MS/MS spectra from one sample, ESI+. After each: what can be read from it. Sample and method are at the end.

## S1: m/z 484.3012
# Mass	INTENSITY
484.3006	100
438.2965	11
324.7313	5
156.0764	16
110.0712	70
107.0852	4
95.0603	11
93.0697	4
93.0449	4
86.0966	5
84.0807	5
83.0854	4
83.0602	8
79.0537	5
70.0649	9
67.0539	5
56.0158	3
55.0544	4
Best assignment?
Likely formula C24H41N3O7 ([M+H]+, ion C24H42N3O7+). Likely class: Carboxylic acids and derivatives. This scan alone may not settle the call. Estimated probability 0.77. Eluted at 277 s.
Peak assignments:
55.0544 = C4H7+
67.0539 = C5H7+
70.0649 = C4H8N+
79.0537 = C6H7+
83.0602 = C4H7N2+
83.0854 = C6H11+
84.0807 = C5H10N+
86.0966 = C5H12N+
93.0449 = C5H5N2+
93.0697 = C7H9+
95.0603 = C5H7N2+
107.0852 = C8H11+
110.0712 = C5H8N3+
156.0764 = C6H10N3O2+
438.2965 = C23H40N3O5+ (loss of CH2O2)
484.3006 = precursor

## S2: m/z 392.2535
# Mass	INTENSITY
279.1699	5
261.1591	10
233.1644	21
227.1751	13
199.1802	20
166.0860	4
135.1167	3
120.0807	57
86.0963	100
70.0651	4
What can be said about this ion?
Tentatively Phe-Leu-Ile, CCC(C)C(NC(=O)C(CC(C)C)NC(=O)C(N)Cc1ccccc1)C(=O)O or a related isomer (C21H33N3O4, [M+H]+). Likely class: Polypeptides. Estimated probability 0.52. Eluted at 276 s.
Peak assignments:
70.0651 = C4H8N+
86.0963 = C5H12N+
120.0807 = C8H10N+
199.1802 = C11H23N2O+ (loss of C10H11NO3)
227.1751 = C12H23N2O2+ (loss of C9H11NO2)
233.1644 = C14H21N2O+ (loss of C7H13NO3)
261.1591 = C15H21N2O2+ (loss of C6H13NO2)
279.1699 = C15H23N2O3+ (loss of C6H11NO)

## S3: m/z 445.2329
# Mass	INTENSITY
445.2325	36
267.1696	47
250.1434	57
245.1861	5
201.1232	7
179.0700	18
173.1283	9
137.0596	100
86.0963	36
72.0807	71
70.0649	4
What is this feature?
Tentatively JBIR-94, COc1cc(CCC(=O)NCCCCNC(=O)CCc2ccc(O)c(OC)c2)ccc1O (C24H32N2O6, [M+H]+). Likely class: Phenols. Estimated probability 0.67. Eluted at 275 s.
Peak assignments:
72.0807 = C4H10N+
86.0963 = C5H12N+
137.0596 = C8H9O2+
173.1283 = C8H17N2O2+
179.0700 = C10H11O3+
201.1232 = C9H17N2O3+
245.1861 = C12H25N2O3+
250.1434 = C14H20NO3+ (loss of C10H13NO3)
267.1696 = C14H23N2O3+ (loss of C10H10O3)
445.2325 = precursor
Possible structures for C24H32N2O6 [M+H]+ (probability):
JBIR-94, COc1cc(CCC(=O)NCCCCNC(=O)CCc2ccc(O)c(OC)c2)ccc1O: 67%
something else: 33%

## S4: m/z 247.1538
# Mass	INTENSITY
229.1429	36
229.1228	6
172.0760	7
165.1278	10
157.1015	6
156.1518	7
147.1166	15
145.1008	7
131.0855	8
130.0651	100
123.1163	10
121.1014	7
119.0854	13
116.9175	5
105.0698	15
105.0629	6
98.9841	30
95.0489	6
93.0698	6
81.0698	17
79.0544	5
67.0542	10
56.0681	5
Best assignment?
Tentative composition C12H23O5+. Much of the strong signal is not assigned to this ion. Eluted at 273 s.

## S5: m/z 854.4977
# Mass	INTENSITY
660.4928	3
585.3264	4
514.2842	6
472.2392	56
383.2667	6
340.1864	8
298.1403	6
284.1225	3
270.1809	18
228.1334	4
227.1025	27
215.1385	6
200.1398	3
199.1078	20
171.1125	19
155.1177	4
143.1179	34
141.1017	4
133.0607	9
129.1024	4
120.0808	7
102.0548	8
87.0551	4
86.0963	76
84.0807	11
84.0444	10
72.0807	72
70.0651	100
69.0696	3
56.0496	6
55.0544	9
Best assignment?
Likely formula C39H67N9O12 ([M+H]+, ion C39H68N9O12+). Likely class: Carboxylic acids and derivatives. Estimated probability 0.76. Eluted at 275 s.
Peak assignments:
55.0544 = C4H7+
56.0496 = C3H6N+
70.0651 = C4H8N+
72.0807 = C4H10N+
84.0444 = C4H6NO+
84.0807 = C5H10N+
86.0963 = C5H12N+
87.0551 = C3H7N2O+
102.0548 = C4H8NO2+
120.0808 = C8H10N+
133.0607 = C4H9N2O3+
143.1179 = C7H15N2O+
171.1125 = C8H15N2O2+
199.1078 = C9H15N2O3+
215.1385 = C10H19N2O3+
227.1025 = C10H15N2O4+
270.1809 = C13H24N3O3+
383.2667 = C20H31N8+

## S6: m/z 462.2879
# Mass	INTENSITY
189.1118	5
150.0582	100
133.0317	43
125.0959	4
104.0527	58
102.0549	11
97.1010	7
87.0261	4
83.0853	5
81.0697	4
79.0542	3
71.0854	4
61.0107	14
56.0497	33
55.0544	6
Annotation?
Tentative composition C23H44NO6S+. Estimated probability 0.72. Eluted at 278 s.
Peak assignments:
55.0544 = C4H7+
56.0497 = C3H6N+
61.0107 = C2H5S+
83.0853 = C6H11+
87.0261 = C4H7S+
97.1010 = C7H13+
102.0549 = C4H8NO2+
104.0527 = C4H10NS+
133.0317 = C5H9O2S+
150.0582 = C5H12NO2S+
189.1118 = C9H17O4+

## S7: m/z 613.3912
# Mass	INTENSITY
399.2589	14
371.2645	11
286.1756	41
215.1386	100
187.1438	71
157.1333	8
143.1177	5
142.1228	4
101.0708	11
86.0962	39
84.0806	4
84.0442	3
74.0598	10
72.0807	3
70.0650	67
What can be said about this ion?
Tentatively CCC(C)C(NC(=O)C(N)C(C)O)C(=O)NC(CC(C)C)C(=O)NC(C)C(=O)N1CCCC1C(=O)NC(C(=O)O)C(C)C or a related isomer (C29H52N6O8, [M+H]+). Estimated probability 0.52. Eluted at 274 s.
Peak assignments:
70.0650 = C4H8N+
74.0598 = C3H8NO+
86.0962 = C5H12N+
101.0708 = C4H9N2O+
142.1228 = C8H16NO+
143.1177 = C7H15N2O+
157.1333 = C8H17N2O+
187.1438 = C9H19N2O2+
215.1386 = C10H19N2O3+
286.1756 = C13H24N3O4+
371.2645 = C18H35N4O4+
399.2589 = C19H35N4O5+

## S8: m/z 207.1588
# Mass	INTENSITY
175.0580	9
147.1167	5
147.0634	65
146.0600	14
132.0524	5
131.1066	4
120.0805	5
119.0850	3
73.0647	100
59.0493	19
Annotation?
Likely formula C10H22O4 ([M+H]+, ion C10H23O4+). Likely class: Organooxygen compounds. This scan alone may not settle the call. Estimated probability 0.93. Eluted at 275 s.
Peak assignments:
59.0493 = C3H7O+ (loss of C7H16O3)
73.0647 = C4H9O+ (loss of C6H14O3)
131.1066 = C7H15O2+ (loss of C3H8O2)
Possible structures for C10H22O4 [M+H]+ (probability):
COCC(C)OCC(C)OCC(C)O: 39%
2-[2-(2-methoxypropoxy)propoxy]propan-1-ol, COC(C)COC(C)COC(C)CO: 4%
something else: 57%

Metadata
Organism or sample type: Mus musculus
Acquired on: Q Exactive
Extract: 70% methanol
Material: feces
Genotype: wild type
Study: BAAT knockout mouse metabolome
